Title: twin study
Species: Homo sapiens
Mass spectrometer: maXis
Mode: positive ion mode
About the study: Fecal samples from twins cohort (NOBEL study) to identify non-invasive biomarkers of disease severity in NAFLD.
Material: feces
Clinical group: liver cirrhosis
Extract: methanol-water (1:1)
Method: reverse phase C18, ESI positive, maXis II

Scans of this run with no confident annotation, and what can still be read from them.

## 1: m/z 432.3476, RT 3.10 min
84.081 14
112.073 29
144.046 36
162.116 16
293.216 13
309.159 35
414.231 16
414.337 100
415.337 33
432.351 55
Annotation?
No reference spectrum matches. No formula scored well. Precursor loses H2O to 414.337.

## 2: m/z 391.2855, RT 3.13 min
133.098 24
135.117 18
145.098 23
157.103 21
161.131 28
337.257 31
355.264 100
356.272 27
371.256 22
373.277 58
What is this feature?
Ion formula probably C24H39O4+.

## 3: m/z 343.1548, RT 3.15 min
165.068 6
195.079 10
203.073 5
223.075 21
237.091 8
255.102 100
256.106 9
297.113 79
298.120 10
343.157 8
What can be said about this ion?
Ion C20H23O5+, likely [M+H]+ of C20H22O5; structure open.

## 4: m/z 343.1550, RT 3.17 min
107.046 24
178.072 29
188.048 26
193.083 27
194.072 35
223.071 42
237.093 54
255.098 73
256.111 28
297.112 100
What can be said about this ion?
The ion is C20H23O5+. A better scan would help confirm this. Much of the strong signal is not assigned to this ion.

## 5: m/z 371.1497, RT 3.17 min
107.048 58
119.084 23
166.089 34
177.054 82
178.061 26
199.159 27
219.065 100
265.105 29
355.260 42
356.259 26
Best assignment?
Ion formula probably C21H23O6+. A better scan would help confirm this. Much of the strong signal is not assigned to this ion.

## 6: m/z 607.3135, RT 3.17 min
108.081 17 C7H10N+
126.090 12 C7H12NO+
148.073 42
150.092 100 C9H12NO+
151.093 16
166.087 57 C9H12NO2+
168.103 85
275.176 31
291.172 56 C19H21N3+•
293.187 91 C19H23N3+•
Best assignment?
Ion C33H43N4O7+, likely [M+H]+ of C33H42N4O7; structure open. Estimated probability 0.71.

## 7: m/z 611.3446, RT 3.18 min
108.080 6 C7H10N+
148.075 4 C9H10NO+
150.091 25 C9H12NO+
166.087 5 C9H12NO2+
168.102 33 C9H14NO2+
275.177 16
291.170 5 C16H23N2O3+
293.187 100 C19H23N3+•
294.191 17
611.345 24 C33H47N4O7+ precursor
Which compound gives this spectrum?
Ion formula probably C33H47N4O7+. Estimated probability 0.82.

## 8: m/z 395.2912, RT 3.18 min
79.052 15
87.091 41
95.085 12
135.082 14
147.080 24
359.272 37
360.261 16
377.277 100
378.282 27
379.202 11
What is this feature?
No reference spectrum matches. No formula scored well. By mass alone: 95.085 C7H11+, 87.091 C4H11N2+.

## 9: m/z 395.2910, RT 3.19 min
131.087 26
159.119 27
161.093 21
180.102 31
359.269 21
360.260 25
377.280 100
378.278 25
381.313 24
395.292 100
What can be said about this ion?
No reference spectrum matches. No formula scored well. Precursor loses H2O to 377.280, 2 H2O to 359.269.

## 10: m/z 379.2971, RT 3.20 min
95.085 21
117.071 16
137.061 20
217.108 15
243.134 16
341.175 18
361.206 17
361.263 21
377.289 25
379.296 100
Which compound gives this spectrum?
Ion formula probably C22H39N2O3+. A better scan would help confirm this.

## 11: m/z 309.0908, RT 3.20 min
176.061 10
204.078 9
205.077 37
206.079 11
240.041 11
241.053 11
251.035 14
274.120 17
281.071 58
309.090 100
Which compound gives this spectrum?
Tentatively alprazolam, Cc1nnc2n1-c1ccc(Cl)cc1C(c1ccccc1)=NC2 (C17H13ClN4, [M+H]+).

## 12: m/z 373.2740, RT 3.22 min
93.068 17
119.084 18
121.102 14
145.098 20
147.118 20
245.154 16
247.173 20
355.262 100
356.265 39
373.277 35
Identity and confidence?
The ion is C24H37O3+.

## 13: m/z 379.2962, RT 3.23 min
81.066 9
147.080 14 C10H11O+
151.075 9 C9H11O2+
163.074 10
344.259 20
345.263 9
361.285 100 C22H37N2O2+ (loss of H2O)
362.290 29
377.233 10
379.294 30 C22H39N2O3+ precursor
Identity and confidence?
Ion formula probably C22H39N2O3+. A better scan would help confirm this. Estimated probability 0.77.

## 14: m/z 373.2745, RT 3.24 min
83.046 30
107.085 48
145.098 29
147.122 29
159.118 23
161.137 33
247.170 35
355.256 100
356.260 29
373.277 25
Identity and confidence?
Ion formula probably C24H37O3+. Much of the strong signal is not assigned to this ion.

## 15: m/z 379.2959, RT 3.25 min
147.077 9 C5H11N2O3+
151.078 8
163.077 7
175.110 7
273.188 8
344.259 25 C22H34NO2+ (loss of H2O + NH3)
345.261 6
361.284 100 C22H37N2O2+ (loss of H2O)
362.286 31
379.294 43 C22H39N2O3+ precursor
What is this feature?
Ion formula probably C22H39N2O3+. A better scan would help confirm this. Estimated probability 0.79.

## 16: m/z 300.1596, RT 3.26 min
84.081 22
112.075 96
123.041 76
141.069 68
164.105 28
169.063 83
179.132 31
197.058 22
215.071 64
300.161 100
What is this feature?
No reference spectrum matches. No formula scored well. By mass alone: 112.075 C6H10NO+, 84.081 C5H10N+. Commonly read as 84.081 (lysine or pipecolate immonium), though other structures fit.

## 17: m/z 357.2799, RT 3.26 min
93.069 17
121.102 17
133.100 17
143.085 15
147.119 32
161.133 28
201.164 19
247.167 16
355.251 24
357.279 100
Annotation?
Ion formula probably C24H37O2+.

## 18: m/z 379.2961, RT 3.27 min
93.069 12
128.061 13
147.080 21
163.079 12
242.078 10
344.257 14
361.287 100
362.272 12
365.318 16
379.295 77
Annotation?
Ion formula probably C22H39N2O3+. A better scan would help confirm this.

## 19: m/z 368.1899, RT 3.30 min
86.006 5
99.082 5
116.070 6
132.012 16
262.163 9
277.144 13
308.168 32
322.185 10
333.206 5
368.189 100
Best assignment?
Ion formula probably C19H30NO4S+. A better scan would help confirm this.

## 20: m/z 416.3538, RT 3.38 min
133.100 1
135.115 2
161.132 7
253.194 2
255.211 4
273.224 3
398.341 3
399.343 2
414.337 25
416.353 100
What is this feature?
Tentatively Tomatidine, CC1CCC2(NC1)OC1CC3C4CCC5CC(O)CCC5(C)C4CCC3(C)C1C2C (C27H45NO2, [M+H]+).

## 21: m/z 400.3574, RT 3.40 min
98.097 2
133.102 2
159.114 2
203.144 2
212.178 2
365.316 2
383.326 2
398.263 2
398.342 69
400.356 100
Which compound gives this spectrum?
Ion formula probably C27H46NO+.

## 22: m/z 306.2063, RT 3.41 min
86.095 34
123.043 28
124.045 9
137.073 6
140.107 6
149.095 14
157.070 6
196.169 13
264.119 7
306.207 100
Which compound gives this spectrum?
Ion formula probably C18H28NO3+.

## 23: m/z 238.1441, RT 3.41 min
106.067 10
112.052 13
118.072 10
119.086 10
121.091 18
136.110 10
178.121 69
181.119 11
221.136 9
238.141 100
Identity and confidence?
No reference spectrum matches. No formula scored well. Precursor loses C2H4O2 to 178.121.

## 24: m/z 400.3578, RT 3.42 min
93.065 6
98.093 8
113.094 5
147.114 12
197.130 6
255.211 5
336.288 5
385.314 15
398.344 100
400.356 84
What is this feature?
Ion formula probably C27H46NO+. A better scan would help confirm this.

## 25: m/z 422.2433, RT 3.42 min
108.080 3
130.064 100 C9H8N+
131.067 8
143.085 3
145.103 3
168.100 11
180.102 12 C10H14NO2+
293.186 19 C16H25N2O3+
385.312 9
386.317 5
Which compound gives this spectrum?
Ion C25H32N3O3+, likely [M+H]+ of C25H31N3O3; structure open. A better scan would help confirm this. Estimated probability 0.88.

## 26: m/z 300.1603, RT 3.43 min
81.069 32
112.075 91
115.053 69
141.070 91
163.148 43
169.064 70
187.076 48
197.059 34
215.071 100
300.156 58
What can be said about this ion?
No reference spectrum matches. No formula scored well. By mass alone: 163.148 C12H19+, 141.070 C11H9+, 115.053 C9H7+, 112.075 C6H10NO+, 81.069 C6H9+.

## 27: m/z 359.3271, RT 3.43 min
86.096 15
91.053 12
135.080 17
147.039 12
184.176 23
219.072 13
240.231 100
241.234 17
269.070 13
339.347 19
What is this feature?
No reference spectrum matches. Formula candidates: C20H43N2O3+ (27% of fragment height). By mass alone: 86.096 C5H12N+.

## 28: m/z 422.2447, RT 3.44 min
108.080 3
130.064 100 C9H8N+
131.068 6
168.101 19 C9H14NO2+
180.102 28 C10H14NO2+
293.186 41 C16H25N2O3+
294.190 7
305.184 4
385.311 10
403.321 3
Which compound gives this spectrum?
Ion C25H32N3O3+, likely [M+H]+ of C25H31N3O3; structure open. Estimated probability 0.89.

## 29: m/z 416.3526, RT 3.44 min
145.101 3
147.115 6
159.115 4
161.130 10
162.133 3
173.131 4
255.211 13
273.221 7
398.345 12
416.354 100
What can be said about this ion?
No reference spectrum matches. No formula scored well. By mass alone: 173.131 C13H17+, 145.101 C11H13+.

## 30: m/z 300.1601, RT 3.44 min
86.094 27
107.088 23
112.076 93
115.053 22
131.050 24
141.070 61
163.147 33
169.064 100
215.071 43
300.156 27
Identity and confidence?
Ion formula probably C18H22NO3+.

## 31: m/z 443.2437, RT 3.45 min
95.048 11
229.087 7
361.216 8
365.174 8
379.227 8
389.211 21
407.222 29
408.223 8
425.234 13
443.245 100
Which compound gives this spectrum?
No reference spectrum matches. No formula scored well. Precursor loses 2 H2O to 407.222, 3 H2O to 389.211, CH2O2 + H2O to 379.227. By mass alone: 95.048 C6H7O+.

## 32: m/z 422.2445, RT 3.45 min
108.082 9
126.094 5
130.065 100 C9H8N+
168.100 27
180.098 10
293.188 24 C21H25O+
294.191 8
305.179 5
385.304 5
403.323 5
Which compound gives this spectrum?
Ion C25H32N3O3+, likely [M+H]+ of C25H31N3O3; structure open. A better scan would help confirm this. Estimated probability 0.86.

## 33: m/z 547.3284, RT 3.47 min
197.107 8 C13H13N2+
211.123 7 C14H15N2+
255.149 66 C16H19N2O+
256.152 11
304.141 10 C16H20N2O4+•
318.160 7 C20H20N3O+
319.169 10 C22H23O2+
422.244 83
423.247 21
547.328 100 C32H43N4O4+ precursor
What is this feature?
Ion C32H43N4O4+, likely [M+H]+ of C32H42N4O4; structure open. Class: Tetrapyrroles and derivatives. Estimated probability 0.75.

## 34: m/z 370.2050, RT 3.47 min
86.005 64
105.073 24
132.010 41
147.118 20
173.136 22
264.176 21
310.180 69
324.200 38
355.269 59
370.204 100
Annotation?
Ion formula probably C19H32NO4S+. A better scan would help confirm this.
